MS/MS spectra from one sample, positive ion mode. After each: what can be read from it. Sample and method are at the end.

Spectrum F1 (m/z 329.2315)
strong (>30%): 149.059 [C9H9O2+] 193.122 211.133 [C12H19O3+] 293.210 [C18H29O3+ (2 H2O lost)]
medium (5-30%): 105.034 [C7H5O+] 107.086 [C8H11+] 121.101 [C9H13+] 125.097 [C8H13O+] 139.112 [C9H15O+] 175.112 [C12H15O+]
Assignment: Tentatively the lipid FA 18:2;O3 (C18H32O5, [M+H]+). Estimated probability 0.58. RT = 299 s

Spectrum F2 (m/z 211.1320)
strong (>30%): 105.034 [C7H5O+] 149.059 [C9H9O2+ (C3H10O lost)]
medium (5-30%): 79.054 [C6H7+] 81.071 [C6H9+] 83.048 91.055 [C7H7+] 93.072 [C7H9+] 95.049 [C6H7O+] 105.070 [C8H9+] 106.039
Assignment: Ion C12H19O3+, likely [M+H]+ of C12H18O3; structure open. This scan alone may not settle the call. Estimated probability 0.76. RT = 300 s

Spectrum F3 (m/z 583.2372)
strong (>30%): 201.128 463.193 523.216 [C24H36NaO11+ (C2H4O2 lost)] 580.352 581.361 583.237 [C26H40NaO13+ (precursor)]
medium (5-30%): 143.086 [C11H11+] 267.156 [C13H24NaO4+] 403.171 [C20H28NaO7+] 524.216
Assignment: Ion C26H40NaO13+, likely [M+Na]+ of C26H40O13; structure open. This scan alone may not settle the call. Estimated probability 0.70. RT = 306 s

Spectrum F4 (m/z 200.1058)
strong (>30%): 109.052
medium (5-30%): 80.051 [C5H6N+] 106.065 [C7H8N+ (C6H6O lost)] 107.073 108.044 [C6H6NO+ (C7H8 lost)] 110.055 185.081 198.088 200.108 [C13H14NO+ (precursor)]
weak (<5%): 154.065 [C11H8N+ (C2H6O lost)]
Assignment: [M+H]+ of C13H13NO; a weak lead is 3-(4-methylanilino)phenol, Cc1ccc(Nc2cccc(O)c2)cc1 or something close to it. Likely class: Benzene and substituted derivatives. Estimated probability 0.50. RT = 307 s

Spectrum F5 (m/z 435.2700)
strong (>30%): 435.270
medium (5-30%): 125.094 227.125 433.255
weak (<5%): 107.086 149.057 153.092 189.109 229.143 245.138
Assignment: Unassigned. RT = 312 s

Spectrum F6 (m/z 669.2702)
strong (>30%): 609.249 [C28H42NaO13+ (C2H4O2 lost)] 669.272 [C30H46NaO15+ (precursor)]
medium (5-30%): 169.101 227.140 [C14H20NaO+] 353.193 429.188 [C22H30NaO7+] 489.207 [C24H34NaO9+] 549.230 550.233 610.253
Assignment: Best ion formula, uncertain: C30H46NaO15+. This scan alone may not settle the call. Estimated probability 0.74. RT = 317 s

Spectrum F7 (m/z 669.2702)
strong (>30%): 549.225 [C24H37O14+] 609.247 [C28H42NaO13+ (C2H4O2 lost)] 669.268
medium (5-30%): 337.102 353.201 [C19H29O6+] 353.229 371.208 489.210 [C24H34NaO9+] 610.253 667.328
Assignment: Ion C30H46NaO15+, likely [M+Na]+ of C30H46O15; structure open. Estimated probability 0.74. RT = 325 s

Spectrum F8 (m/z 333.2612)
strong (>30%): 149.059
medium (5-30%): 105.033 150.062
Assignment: Composition C18H37O5+; not identified further. This scan alone may not settle the call. RT = 326 s

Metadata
Sample origin: Homo sapiens
Instrument: maXis
Preparation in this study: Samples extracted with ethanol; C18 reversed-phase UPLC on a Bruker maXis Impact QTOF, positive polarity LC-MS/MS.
Material: oral cavity swab
Clinical group: healthy late preterm infant
Method: C18 RP-UPLC maXis Impact positive mode
Tags: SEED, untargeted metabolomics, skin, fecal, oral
